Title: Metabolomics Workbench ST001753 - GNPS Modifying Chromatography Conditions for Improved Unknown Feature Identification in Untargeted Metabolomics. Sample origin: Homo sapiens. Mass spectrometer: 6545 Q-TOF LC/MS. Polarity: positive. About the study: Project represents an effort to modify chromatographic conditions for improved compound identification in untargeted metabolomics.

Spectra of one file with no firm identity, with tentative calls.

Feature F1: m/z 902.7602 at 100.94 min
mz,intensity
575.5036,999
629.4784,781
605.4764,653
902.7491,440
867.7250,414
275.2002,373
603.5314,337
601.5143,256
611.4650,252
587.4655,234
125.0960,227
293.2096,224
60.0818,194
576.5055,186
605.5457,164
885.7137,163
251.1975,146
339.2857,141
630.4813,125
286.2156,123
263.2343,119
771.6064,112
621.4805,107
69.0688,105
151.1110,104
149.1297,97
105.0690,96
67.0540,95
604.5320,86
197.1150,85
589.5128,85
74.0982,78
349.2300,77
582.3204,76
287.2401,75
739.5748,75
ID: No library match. Formula: undetermined. Low-mass fragments fit 151.1110 C10H15O+, 125.0960 C8H13O+, 67.0540 C5H7+.

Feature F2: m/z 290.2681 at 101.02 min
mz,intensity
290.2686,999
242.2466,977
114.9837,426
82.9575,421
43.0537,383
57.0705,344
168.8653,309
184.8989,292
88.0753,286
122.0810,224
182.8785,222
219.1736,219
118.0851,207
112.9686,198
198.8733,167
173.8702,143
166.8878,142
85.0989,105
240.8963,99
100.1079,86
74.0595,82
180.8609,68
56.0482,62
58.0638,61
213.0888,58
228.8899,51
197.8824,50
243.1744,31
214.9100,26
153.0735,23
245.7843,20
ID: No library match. Formula: undetermined. Low-mass fragments fit 122.0810 C4H12NO3+, 88.0753 C4H10NO+, 74.0595 C3H8NO+.

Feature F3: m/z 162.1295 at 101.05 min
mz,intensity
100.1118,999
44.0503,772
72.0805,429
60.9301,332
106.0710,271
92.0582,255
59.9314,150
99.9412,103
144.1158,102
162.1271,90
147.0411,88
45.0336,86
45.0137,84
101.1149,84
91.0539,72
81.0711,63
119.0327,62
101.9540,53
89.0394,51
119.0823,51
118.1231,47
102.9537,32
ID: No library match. Formula: undetermined. Low-mass fragments fit 100.1118 C6H14N+, 72.0805 C4H10N+.

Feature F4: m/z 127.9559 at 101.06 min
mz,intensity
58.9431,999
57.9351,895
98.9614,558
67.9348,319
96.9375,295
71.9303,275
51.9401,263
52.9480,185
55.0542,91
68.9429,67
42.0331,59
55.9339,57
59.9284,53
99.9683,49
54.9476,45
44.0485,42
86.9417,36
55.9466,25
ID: Reads as inorganic or metal-containing ion.

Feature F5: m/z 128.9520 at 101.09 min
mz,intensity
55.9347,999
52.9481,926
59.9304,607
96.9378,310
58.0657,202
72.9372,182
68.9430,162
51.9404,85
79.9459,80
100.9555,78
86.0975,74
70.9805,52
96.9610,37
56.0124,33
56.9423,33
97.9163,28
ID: Reads as inorganic or metal-containing ion.

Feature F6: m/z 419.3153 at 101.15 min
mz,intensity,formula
71.0861,999,C5H11+
85.1010,566,C6H13+
149.0224,473,C8H5O3+
57.0706,416,C4H9+
167.0314,295,
123.0766,95,
41.0394,93,C3H5+
43.0543,72,C3H7+
64.9769,66,
284.8025,65,
197.0907,60,
262.8097,56,
271.9010,48,
400.8533,37,
214.9868,34,
221.1292,26,
189.0398,23,
278.7995,21,
ID: Tentative composition C26H43O4+. The call may need more than this one scan.

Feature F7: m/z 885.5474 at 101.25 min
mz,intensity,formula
885.5440,999,precursor
283.0176,408,C6H13NaO9P+
603.5299,99,C37H72NaO4+
625.5140,78,
589.4812,71,C37H65O5+
149.1301,58,
869.5122,43,C44H79NaO13P+ (loss of CH4)
599.5035,39,C39H67O4+
613.4883,38,
137.0592,36,C8H9O2+
611.4589,34,
430.9117,33,
110.0716,32,
294.3095,30,
189.1260,30,
687.5572,29,
867.8567,28,
227.9553,28,
563.2882,27,
641.5034,27,C39H71NaO3P+
177.1221,24,
328.2618,23,
573.4928,22,
83.0479,21,
117.0672,21,
602.6170,20,
564.4631,18,
291.1906,18,
594.8207,17,
369.3562,16,
563.4539,15,
626.5203,15,
624.3116,14,
688.5684,14,
640.4561,13,
166.1186,13,
ID: Tentative composition C45H83NaO13P+.

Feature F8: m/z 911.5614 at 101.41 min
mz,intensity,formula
911.5573,999,precursor
283.0176,321,C6H13NaO9P+
651.5315,75,
612.4678,59,
614.4858,50,C37H67NaO5+•
277.2149,34,C18H29O2+
109.1028,30,
629.5401,27,
601.5160,27,C37H70NaO4+
341.2964,25,
602.5195,25,
135.1165,24,C10H15+
894.7156,22,
613.4777,22,
600.5046,22,
276.2016,22,
551.5068,21,
284.0224,21,
57.0692,18,C4H9+
630.5396,17,
219.1762,17,
285.0210,17,
877.7164,16,
149.0949,15,C10H13O+
548.4323,15,
257.1839,15,
342.2984,14,
150.0996,13,
615.5091,13,
352.2530,13,
656.4846,13,
637.4441,12,
173.1283,12,
611.4680,12,
657.8106,12,
823.6263,11,
ID: Likely the lipid PI 38:3 (C47H85O13P, [M+Na]+).

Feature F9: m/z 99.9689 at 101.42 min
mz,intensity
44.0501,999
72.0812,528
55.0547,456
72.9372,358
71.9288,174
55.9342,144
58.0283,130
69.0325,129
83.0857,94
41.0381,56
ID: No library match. Formula: undetermined.

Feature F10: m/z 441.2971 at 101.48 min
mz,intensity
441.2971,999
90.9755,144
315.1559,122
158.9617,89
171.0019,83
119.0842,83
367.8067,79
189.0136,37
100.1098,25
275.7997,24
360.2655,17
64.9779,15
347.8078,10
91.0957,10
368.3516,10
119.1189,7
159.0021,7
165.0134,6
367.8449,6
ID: Tentative composition C26H42NaO4+. The call may need more than this one scan.

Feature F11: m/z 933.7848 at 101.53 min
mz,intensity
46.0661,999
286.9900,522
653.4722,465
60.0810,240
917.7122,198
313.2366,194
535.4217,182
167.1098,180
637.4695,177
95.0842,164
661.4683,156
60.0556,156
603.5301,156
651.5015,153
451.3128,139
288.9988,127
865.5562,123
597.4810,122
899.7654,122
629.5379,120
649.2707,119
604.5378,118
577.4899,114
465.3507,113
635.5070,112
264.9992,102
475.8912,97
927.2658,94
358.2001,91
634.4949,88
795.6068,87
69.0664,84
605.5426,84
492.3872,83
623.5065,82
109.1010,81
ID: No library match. Formula: undetermined. Low-mass fragments fit 109.1010 C8H13+, 60.0810 C3H10N+.

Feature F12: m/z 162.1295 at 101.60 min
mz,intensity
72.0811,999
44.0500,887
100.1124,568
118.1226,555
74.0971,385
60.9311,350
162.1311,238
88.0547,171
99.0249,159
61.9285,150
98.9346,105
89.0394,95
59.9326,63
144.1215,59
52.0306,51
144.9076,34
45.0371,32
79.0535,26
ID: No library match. Formula: undetermined. Low-mass fragments fit 72.0811 C4H10N+.

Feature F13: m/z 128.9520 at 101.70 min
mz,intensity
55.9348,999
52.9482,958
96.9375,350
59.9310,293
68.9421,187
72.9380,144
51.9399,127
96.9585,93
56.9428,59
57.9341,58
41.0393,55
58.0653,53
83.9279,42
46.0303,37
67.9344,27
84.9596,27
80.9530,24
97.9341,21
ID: Reads as inorganic or metal-containing ion.

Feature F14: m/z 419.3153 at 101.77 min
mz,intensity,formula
149.0229,999,C8H5O3+
71.0859,919,C5H11+
85.1016,443,C6H13+
57.0708,380,C4H9+
64.9772,138,
117.9584,98,
58.0724,77,
203.0978,65,
323.8471,46,
310.7993,45,
122.0283,37,
300.9223,36,
373.2378,34,
43.0548,33,
280.8196,31,
282.8874,30,
278.8001,23,
ID: Tentative composition C26H43O4+. The call may need more than this one scan.

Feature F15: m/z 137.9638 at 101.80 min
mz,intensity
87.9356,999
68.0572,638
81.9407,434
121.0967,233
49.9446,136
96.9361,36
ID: Reads as inorganic or metal-containing ion.

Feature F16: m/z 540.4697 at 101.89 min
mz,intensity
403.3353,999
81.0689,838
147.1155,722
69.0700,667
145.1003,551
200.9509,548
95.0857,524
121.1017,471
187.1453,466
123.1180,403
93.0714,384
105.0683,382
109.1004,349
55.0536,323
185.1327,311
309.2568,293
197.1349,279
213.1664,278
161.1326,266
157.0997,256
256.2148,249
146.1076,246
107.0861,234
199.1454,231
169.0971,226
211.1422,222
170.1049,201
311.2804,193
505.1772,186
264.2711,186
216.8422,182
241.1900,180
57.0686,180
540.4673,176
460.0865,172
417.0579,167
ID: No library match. Formula: undetermined. Low-mass fragments fit 169.0971 C8H13N2O2+, 161.1326 C12H17+, 95.0857 C7H11+, 69.0700 C5H9+.
